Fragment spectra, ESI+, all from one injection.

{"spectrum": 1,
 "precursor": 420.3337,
 "peaks": [[418.393, 2], [403.309, 7], [401.346, 4], [377.333, 2], [303.234, 2], [297.279, 3], [293.690, 3], [282.284, 3], [183.040, 9], [180.962, 2], [173.134, 3], [172.142, 13], [171.138, 100, "C10H19O2+"], [155.009, 4], [149.059, 2], [125.005, 2], [123.045, 10, "C7H7O2+"], [93.071, 4]]}
Interpretation: Tentatively Triethylene glycol bis(2-ethylhexanoate), CCCCC(CC)C(=O)OCCOCCOCCOC(=O)C(CC)CCCC (C22H42O6, [M+NH4]+). This scan alone may not settle the call. Observed at 605 s.
Structure candidates for C22H42O6 [M+NH4]+, most likely first: Triethylene glycol bis(2-ethylhexanoate), CCCCC(CC)C(=O)OCCOCCOCCOC(=O)C(CC)CCCC 55%; not listed 45%

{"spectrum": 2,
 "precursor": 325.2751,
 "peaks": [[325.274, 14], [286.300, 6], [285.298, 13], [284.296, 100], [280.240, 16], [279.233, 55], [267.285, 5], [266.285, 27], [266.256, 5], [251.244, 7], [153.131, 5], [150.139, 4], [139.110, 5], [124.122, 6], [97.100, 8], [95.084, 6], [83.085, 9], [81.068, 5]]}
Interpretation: Best ion formula, uncertain: C20H37O3+. This scan alone may not settle the call. Some main peaks are unassigned, so the spectrum may be mixed. Observed at 614 s.

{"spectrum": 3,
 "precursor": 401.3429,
 "peaks": [[401.345, 11, "C27H45O2+ (precursor)"], [399.326, 7], [399.287, 3], [319.269, 3], [277.222, 4], [263.280, 3], [193.124, 5], [191.106, 9, "C12H15O2+"], [178.093, 3], [177.093, 26], [166.087, 5], [164.078, 4], [163.075, 8, "C10H11O2+"], [151.077, 11], [138.063, 13], [137.060, 100, "C8H9O2+"], [120.080, 8], [111.115, 3]]}
Interpretation: The ion is C27H45O2+. This scan alone may not settle the call. Observed at 617 s.

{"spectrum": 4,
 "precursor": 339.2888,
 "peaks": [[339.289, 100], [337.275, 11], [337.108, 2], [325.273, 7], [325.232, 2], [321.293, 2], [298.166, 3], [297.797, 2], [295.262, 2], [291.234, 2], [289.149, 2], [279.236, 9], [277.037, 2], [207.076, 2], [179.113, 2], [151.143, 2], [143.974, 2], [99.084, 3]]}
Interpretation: Best ion formula, uncertain: C21H39O3+. This scan alone may not settle the call. Observed at 613 s.

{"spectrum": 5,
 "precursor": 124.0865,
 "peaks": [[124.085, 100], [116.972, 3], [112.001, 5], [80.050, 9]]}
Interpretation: Reads as inorganic or metal-containing ion. This scan alone may not settle the call. Observed at 605 s.

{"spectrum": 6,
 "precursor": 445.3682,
 "peaks": [[445.363, 14, "C29H49O3+ (precursor)"], [443.352, 11], [428.361, 18], [427.357, 100, "C29H47O2+ loss of H2O"], [399.303, 9], [389.341, 7, "C26H45O2+ loss of C3H4O"], [205.121, 13, "C13H17O2+"], [203.141, 10], [203.111, 8], [191.106, 12, "C12H15O2+"], [183.045, 15], [177.094, 12], [165.092, 68], [155.010, 13], [149.095, 18, "C10H13O+"], [137.061, 7], [95.085, 9, "C7H11+"], [81.068, 8]]}
Interpretation: C29H49O3+; most likely C29H48O3 as [M+H]+. No structure assigned. Class: Prenol lipids. Observed at 608 s.

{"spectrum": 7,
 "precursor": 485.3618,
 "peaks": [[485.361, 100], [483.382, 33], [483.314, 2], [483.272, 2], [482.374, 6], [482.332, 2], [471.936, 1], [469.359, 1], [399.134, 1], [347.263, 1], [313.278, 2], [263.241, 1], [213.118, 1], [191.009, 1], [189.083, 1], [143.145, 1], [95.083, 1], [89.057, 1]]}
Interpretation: The ion is C29H50NaO4+. Another ion of the same compound would help confirm this. Observed at 607 s.

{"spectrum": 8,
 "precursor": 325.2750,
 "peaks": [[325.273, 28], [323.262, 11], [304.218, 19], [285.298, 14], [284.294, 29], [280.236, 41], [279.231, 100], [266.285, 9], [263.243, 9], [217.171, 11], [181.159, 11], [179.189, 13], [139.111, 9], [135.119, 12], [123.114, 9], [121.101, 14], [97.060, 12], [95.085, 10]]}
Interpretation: Best ion formula, uncertain: C20H37O3+. Observed at 612 s.

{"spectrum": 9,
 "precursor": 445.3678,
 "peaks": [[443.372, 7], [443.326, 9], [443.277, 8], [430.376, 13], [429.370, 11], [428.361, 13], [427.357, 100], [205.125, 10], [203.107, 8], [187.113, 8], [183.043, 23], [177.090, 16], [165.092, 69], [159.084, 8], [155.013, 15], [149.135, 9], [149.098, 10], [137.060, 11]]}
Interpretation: Best ion formula, uncertain: C29H49O3+. Observed at 610 s.

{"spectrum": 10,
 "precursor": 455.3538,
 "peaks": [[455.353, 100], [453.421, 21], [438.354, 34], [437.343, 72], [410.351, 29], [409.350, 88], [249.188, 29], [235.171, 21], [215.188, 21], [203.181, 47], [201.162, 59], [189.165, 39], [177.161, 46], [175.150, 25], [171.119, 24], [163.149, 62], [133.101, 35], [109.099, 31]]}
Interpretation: The ion is C30H47O3+. Observed at 605 s.

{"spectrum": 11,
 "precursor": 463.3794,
 "peaks": [[461.324, 6], [445.369, 12, "C29H49O3+ loss of H2O"], [429.362, 5], [428.364, 27, "C29H48O2+•"], [427.357, 100, "C29H47O2+ loss of 2 H2O"], [231.135, 3], [219.143, 4], [205.124, 8], [203.107, 5, "C13H15O2+"], [191.109, 3], [177.091, 5, "C11H13O2+"], [166.096, 5], [165.092, 42], [163.113, 6], [149.099, 8], [111.115, 4], [97.099, 3], [95.085, 4]]}
Interpretation: The ion is C29H51O4+. This scan alone may not settle the call. Observed at 608 s.

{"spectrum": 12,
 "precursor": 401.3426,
 "peaks": [[401.342, 16, "C27H45O2+ (precursor)"], [319.262, 3], [291.245, 3], [275.202, 5], [193.126, 4], [191.108, 14], [178.095, 7], [177.091, 26, "C11H13O2+"], [166.084, 8], [163.076, 12, "C10H11O2+"], [151.076, 3], [138.064, 10], [137.060, 100, "C8H9O2+"], [127.148, 4], [120.080, 7], [109.064, 6, "C7H9O+"], [97.099, 5], [83.083, 3]]}
Interpretation: The ion is C27H45O2+. This scan alone may not settle the call. Observed at 618 s.

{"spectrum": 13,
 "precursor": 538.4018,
 "peaks": [[536.355, 5], [536.308, 6], [535.330, 9], [535.308, 10], [398.386, 13], [397.382, 46, "C29H49+"], [300.288, 7], [287.278, 5], [261.255, 4], [243.210, 5, "C18H27+"], [217.195, 5, "C16H25+"], [216.193, 4], [161.131, 8], [157.142, 6], [147.115, 8], [142.026, 100, "C2H9NO4P+"], [123.118, 4], [117.054, 5]]}
Interpretation: [M+H]+ of C31H56NO4P; a weak lead is CCC(CCC(C)C1CCC2C3CC=C4CC(OP(=O)(O)OCCN)CCC4(C)C3CCC12C)C(C)C or something close to it. This scan alone may not settle the call. Observed at 607 s.
Structure candidates, most likely first: CCC(CCC(C)C1CCC2C3CC=C4CC(OP(=O)(O)OCCN)CCC4(C)C3CCC12C)C(C)C as [M+H]+ 19%; C=COP(=O)(OCC)OC1CCC2(C)C(=CCC3C2CCC2(C)C(C(C)CCCC(C)C)CCC32)C1 as [M+NH4]+ 3%; not listed 78%

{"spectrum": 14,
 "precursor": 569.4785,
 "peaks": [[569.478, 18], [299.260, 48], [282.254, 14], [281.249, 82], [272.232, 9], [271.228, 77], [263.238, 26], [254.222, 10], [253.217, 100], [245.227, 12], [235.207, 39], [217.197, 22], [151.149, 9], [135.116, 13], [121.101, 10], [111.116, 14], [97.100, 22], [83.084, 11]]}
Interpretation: Low-mass fragments fit 135.116 C10H15+, 121.101 C9H13+, 111.116 C8H15+. Observed at 611 s.

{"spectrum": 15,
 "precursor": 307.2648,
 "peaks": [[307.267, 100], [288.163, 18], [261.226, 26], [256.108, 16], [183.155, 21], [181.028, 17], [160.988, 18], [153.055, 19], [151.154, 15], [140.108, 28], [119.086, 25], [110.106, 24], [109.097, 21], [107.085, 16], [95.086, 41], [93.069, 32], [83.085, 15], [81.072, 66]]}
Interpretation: Low-mass fragments fit 107.085 C8H11+, 93.069 C7H9+. Observed at 616 s.

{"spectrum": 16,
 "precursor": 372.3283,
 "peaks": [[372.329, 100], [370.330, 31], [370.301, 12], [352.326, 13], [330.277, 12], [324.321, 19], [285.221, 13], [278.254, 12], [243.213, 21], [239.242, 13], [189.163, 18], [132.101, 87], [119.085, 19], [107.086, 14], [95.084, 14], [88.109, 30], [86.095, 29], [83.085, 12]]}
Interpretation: Low-mass fragments fit 119.085 C9H11+, 107.086 C8H11+. Observed at 617 s.

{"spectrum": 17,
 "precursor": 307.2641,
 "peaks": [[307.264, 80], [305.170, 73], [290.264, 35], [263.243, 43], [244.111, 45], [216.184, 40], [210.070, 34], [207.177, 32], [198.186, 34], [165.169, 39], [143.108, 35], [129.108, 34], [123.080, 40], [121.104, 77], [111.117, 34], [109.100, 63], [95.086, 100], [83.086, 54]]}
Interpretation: The ion is C20H35O2+. Some main peaks are unassigned, so the spectrum may be mixed. Observed at 615 s.

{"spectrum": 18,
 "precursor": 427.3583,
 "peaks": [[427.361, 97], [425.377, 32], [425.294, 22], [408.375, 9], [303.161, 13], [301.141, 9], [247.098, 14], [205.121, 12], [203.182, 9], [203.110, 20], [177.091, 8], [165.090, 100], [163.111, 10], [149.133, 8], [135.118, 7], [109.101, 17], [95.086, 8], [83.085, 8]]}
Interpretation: Low-mass fragments fit 163.111 C11H15O+, 149.133 C11H17+, 109.101 C8H13+, 95.086 C7H11+, 83.085 C6H11+. Observed at 612 s.

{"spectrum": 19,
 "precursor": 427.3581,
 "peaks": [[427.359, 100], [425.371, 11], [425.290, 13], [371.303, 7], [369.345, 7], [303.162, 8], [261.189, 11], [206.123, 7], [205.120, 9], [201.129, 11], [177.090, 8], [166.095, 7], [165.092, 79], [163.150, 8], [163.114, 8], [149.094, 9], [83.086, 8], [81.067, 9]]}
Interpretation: Low-mass fragments fit 83.086 C6H11+. Observed at 612 s.

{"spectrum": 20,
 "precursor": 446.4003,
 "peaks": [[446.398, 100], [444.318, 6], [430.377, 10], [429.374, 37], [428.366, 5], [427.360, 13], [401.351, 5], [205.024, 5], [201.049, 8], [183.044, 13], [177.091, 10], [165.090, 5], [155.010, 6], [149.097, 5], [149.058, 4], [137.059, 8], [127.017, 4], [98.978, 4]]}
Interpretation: Best ion formula, uncertain: C29H52NO2+. Observed at 615 s.

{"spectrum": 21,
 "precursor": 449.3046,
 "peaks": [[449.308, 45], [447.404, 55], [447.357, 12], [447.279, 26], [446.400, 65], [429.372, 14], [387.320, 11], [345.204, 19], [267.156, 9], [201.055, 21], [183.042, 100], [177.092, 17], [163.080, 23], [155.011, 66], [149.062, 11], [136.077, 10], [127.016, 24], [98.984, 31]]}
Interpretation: Best ion formula, uncertain: C23H46O6P+. This scan alone may not settle the call. Observed at 604 s.

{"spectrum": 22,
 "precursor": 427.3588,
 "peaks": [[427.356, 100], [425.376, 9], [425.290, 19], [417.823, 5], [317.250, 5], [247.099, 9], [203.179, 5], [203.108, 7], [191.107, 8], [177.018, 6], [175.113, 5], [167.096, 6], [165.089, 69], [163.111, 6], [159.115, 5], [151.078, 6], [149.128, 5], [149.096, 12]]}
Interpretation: Best ion formula, uncertain: C29H47O2+. Observed at 611 s.

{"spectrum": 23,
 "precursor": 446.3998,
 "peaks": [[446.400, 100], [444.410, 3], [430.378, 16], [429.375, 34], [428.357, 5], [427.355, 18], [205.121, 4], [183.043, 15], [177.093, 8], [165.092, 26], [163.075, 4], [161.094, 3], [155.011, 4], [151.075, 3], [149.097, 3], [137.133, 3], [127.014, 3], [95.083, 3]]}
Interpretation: Best ion formula, uncertain: C29H52NO2+. This scan alone may not settle the call. Observed at 613 s.

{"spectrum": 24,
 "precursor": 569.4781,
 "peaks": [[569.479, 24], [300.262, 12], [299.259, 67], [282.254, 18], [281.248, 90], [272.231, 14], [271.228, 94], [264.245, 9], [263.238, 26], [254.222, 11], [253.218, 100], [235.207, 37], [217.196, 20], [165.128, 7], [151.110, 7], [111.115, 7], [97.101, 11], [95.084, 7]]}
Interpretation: Low-mass fragments fit 97.101 C7H13+. Observed at 609 s.

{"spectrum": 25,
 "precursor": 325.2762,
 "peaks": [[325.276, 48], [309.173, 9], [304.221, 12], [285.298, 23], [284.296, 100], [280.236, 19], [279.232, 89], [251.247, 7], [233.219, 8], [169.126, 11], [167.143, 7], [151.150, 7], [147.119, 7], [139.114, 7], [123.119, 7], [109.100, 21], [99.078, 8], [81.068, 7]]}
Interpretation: The ion is C20H37O3+. This scan alone may not settle the call. Some main peaks are unassigned, so the spectrum may be mixed. Observed at 613 s.

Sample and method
Species: Mus musculus
Instrument: maXis
Preparation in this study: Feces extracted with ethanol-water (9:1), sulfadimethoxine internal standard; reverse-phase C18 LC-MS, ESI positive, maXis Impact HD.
Sample metadata: method: reverse phase C18, ESI positive, maXis Impact HD; health: no IgA; genotype: Iga knockout; material: feces; antibiotics: none; strain: C57Bl/6; time: 6 months; treatment: normal chow diet; extract: ethanol-water (9:1)
Dataset: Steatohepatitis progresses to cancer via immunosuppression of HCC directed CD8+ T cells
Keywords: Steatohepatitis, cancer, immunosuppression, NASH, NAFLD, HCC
